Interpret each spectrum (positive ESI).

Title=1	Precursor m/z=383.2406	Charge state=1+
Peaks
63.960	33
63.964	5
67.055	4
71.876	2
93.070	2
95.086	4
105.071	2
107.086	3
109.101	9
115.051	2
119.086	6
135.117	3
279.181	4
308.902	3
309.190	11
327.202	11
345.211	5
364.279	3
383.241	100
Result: Fragments with one fitting formula: 119.086 C9H11+, 109.101 C8H13+, 107.086 C8H11+, 105.071 C8H9+, 95.086 C7H11+, 93.070 C7H9+, 67.055 C5H7+. Elutes at 4.8 min.

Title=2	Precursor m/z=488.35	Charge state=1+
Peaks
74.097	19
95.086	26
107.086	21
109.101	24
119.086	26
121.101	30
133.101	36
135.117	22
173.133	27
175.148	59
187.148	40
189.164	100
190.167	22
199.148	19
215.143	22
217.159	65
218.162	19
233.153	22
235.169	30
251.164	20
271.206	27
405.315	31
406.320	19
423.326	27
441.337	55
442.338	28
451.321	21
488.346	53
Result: Fragments with one fitting formula: 173.133 C13H17+, 119.086 C9H11+, 109.101 C8H13+, 107.086 C8H11+, 95.086 C7H11+, 74.097 C4H12N+. Elutes at 4.9 min.

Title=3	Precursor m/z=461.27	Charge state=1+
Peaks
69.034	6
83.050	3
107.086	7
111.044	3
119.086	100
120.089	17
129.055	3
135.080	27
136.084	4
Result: Fragments with one fitting formula: 119.086 C9H11+, 107.086 C8H11+, 69.034 C4H5O+. Elutes at 4.9 min.

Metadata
Source: Euphorbiaceae
Mass spectrometer: Q-Exactive Plus
Preparation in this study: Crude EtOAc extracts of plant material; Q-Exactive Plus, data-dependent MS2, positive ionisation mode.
Run details: method: Q-Exactive Plus, ddMS2, positive mode; extract: ethyl acetate; material: plant crude extract; setting: New Caledonia
Project: New Caledonian Euphorbiaceae part1
Accession: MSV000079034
